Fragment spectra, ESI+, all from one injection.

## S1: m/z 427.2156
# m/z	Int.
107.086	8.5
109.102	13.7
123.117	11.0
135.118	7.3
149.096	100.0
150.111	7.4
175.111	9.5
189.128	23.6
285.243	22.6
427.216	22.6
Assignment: Small ions: 149.096 C10H13O+, 135.118 C10H15+, 123.117 C9H15+, 109.102 C8H13+, 107.086 C8H11+. Tentative formulas, best first: C18H35O11+ 0.22. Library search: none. Eluted at 331 s.

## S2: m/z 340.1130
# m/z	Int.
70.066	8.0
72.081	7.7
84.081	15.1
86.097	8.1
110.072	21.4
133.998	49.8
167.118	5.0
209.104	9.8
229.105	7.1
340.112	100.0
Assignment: Small ions: 110.072 C5H8N3+, 86.097 C5H12N+, 84.081 C5H10N+, 72.081 C4H10N+, 70.066 C4H8N+. Often a marker: 110.072 (histidine immonium), 86.097 (leucine or isoleucine immonium), 84.081 (lysine or pipecolate immonium); isomers are possible. No formula scored well. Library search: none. Eluted at 26 s.

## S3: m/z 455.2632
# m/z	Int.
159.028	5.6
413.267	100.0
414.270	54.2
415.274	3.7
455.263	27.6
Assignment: Best ion formula, uncertain: C23H36N4NaO4+. Another ion of the same compound would help confirm this. Confidence 0.73. Eluted at 315 s.
Assigned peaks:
  159.028: C5H4N4NaO+
  413.267: C22H36N3NaO3+•
  455.263: precursor

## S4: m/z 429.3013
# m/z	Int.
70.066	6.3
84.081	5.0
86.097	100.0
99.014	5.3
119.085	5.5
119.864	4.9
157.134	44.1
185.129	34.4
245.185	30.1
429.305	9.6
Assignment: Small ions: 157.134 C8H17N2O+, 119.085 C9H11+, 86.097 C5H12N+. Often a marker: 86.097 (leucine or isoleucine immonium); isomers are possible. No formula scored well. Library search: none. Eluted at 198 s.

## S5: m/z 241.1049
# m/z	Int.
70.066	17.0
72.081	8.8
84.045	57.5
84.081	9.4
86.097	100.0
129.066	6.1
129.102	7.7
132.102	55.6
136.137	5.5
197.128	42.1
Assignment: Small ions: 132.102 C6H14NO2+, 129.102 C6H13N2O+, 86.097 C5H12N+, 84.081 C5H10N+, 84.045 C4H6NO+, 72.081 C4H10N+, 70.066 C4H8N+. Often a marker: 86.097 (leucine or isoleucine immonium), 84.045 (glutamate or glutamine fragment), 70.066 (proline immonium); isomers are possible. No formula scored well. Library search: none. Eluted at 45 s.

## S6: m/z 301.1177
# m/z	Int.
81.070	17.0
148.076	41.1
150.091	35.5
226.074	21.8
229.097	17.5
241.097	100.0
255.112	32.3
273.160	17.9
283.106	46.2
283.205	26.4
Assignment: Likely formula C16H16N2O4 ([M+H]+, ion C16H17N2O4+). Confidence 0.82. Eluted at 213 s.
Assigned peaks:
  81.070: C6H9+
  148.076: C9H10NO+
  150.091: C9H12NO+
  226.074: C13H10N2O2+•
  229.097: C13H13N2O2+ (loss of C3H4O2)
  241.097: C14H13N2O2+ (loss of C2H4O2)

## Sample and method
Organism or sample type: Rattus norvegicus
MS platform: Q Exactive
Run details: sleep: ad libitum; latitude and longitude as deposited: 42.06 N, 87.67 W; method: C18 reverse phase, positive mode, Q Exactive; treatment: control diet; extract: methanol-water methanol-water (1:1); strain: Sprague Dawley; material: feces; time: time point 3
Study: ONR Primary - Stool and Plasma
Tags: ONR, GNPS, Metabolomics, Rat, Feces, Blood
